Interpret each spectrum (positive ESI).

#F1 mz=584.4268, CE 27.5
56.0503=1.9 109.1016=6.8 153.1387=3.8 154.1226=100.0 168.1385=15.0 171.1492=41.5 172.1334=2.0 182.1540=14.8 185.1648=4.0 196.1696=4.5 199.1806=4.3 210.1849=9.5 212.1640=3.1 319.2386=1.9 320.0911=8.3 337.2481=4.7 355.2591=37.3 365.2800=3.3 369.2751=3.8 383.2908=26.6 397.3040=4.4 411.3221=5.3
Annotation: Small ions: 171.1492 C9H19N2O+, 168.1385 C10H18NO+, 154.1226 C9H16NO+, 109.1016 C8H13+. Formula candidates: C31H58N3O7+ (97% of fragment height). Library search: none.

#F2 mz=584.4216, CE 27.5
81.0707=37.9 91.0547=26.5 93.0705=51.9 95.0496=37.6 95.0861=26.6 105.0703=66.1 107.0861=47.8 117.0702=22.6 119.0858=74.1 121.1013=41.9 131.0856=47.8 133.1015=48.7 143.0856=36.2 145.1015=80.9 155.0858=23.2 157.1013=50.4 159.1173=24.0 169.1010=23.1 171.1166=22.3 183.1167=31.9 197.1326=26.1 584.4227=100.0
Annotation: Small ions: 171.1166 C13H15+, 169.1010 C13H13+, 159.1173 C12H15+, 157.1013 C12H13+, 155.0858 C12H11+, 145.1015 C11H13+, 143.0856 C11H11+, 133.1015 C10H13+, 131.0856 C10H11+, 121.1013 C9H13+, 119.0858 C9H11+, 117.0702 C9H9+, 107.0861 C8H11+, 105.0703 C8H9+, 95.0861 C7H11+, 95.0496 C6H7O+, 93.0705 C7H9+, 91.0547 C7H7+. Formula candidates: C38H54N3O2+ (95% of fragment height). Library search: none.

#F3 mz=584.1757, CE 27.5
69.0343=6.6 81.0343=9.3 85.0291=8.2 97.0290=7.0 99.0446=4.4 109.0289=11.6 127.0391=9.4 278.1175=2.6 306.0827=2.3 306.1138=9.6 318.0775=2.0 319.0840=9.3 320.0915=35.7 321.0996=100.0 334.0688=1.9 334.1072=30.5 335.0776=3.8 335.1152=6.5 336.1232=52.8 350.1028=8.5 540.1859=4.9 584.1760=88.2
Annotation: Best ion formula, uncertain: C29H30NO12+.
Peak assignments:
584.1760: C29H30NO12+ (precursor)
540.1859: C28H30NO10+ (loss of CO2)
350.1028: C20H16NO5+
336.1232: C20H18NO4+
334.1072: C20H16NO4+
321.0996: C19H15NO4+•
320.0915: C19H14NO4+
306.1138: C19H16NO3+
127.0391: C6H7O3+
109.0289: C6H5O2+
99.0446: C5H7O2+
97.0290: C5H5O2+
85.0291: C4H5O2+
81.0343: C5H5O+
69.0343: C4H5O+

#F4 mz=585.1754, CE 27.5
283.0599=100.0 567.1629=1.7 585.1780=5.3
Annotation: Best ion formula, uncertain: C33H29O10+.
Peak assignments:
585.1780: C33H29O10+ (precursor)
283.0599: C16H11O5+

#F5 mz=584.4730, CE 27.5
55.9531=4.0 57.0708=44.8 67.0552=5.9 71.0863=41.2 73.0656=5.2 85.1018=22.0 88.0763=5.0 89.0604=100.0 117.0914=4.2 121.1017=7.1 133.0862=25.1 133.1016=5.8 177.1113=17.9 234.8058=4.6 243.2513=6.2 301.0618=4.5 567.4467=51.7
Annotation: [M+NH4]+ of C30H62O9; a weak lead is CCCCCCCCCCCCCCOCCOCCOCCOCCOCCOCCOCCOCCO or something close to it. Class: Organooxygen compounds.
Peak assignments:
567.4467: C30H63O9+ (loss of NH3)
177.1113: C8H17O4+
133.1016: C10H13+
133.0862: C6H13O3+
121.1017: C9H13+
117.0914: C6H13O2+
89.0604: C4H9O2+
85.1018: C6H13+
73.0656: C4H9O+
71.0863: C5H11+
67.0552: C5H7+
57.0708: C4H9+
Possible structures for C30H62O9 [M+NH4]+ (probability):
CCCCCCCCCCCCCCOCCOCCOCCOCCOCCOCCOCCOCCO: 0.57
not listed: 0.43

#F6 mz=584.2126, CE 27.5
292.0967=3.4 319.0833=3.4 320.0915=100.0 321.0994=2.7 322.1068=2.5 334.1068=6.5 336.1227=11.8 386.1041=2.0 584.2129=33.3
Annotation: Formula candidates: C30H34NO11+ (94% of fragment height). Under C30H34NO11+: fragment formulas: 336.1227 C20H18NO4+, 334.1068 C20H16NO4+, 320.0915 C19H14NO4+. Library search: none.

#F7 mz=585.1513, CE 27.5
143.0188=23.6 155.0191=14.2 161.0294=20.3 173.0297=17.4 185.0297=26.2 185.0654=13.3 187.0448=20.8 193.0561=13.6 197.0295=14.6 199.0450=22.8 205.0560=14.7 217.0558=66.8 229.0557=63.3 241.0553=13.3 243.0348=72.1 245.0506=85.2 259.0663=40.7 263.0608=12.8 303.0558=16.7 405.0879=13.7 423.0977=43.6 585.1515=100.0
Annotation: Mass differences fit C6H10O5 to 423.0977, C6H12O6 to 405.0879. Formula: undetermined. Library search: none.

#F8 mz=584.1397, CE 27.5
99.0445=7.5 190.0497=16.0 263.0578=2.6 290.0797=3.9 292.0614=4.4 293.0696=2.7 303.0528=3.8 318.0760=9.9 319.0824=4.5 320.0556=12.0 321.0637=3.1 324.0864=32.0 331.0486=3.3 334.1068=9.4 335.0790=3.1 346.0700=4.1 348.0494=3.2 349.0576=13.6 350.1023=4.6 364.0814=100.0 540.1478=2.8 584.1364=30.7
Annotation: Formula candidates: C28H26NO13+ (97% of fragment height). Under C28H26NO13+: peaks explained: 364.0814 C20H14NO6+, 350.1023 C20H16NO5+, 346.0700 C20H12NO5+, 334.1068 C20H16NO4+, 324.0864 C18H14NO5+, 320.0556 C18H10NO5+, 319.0824 C16H15O7+, 318.0760 C19H12NO4+, 292.0614 C17H10NO4+, 190.0497 C10H8NO3+, 99.0445 C5H7O2+. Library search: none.

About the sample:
Organism listed for the study: Coptis chinensis
Mass spectrometer: Q Exactive
Study: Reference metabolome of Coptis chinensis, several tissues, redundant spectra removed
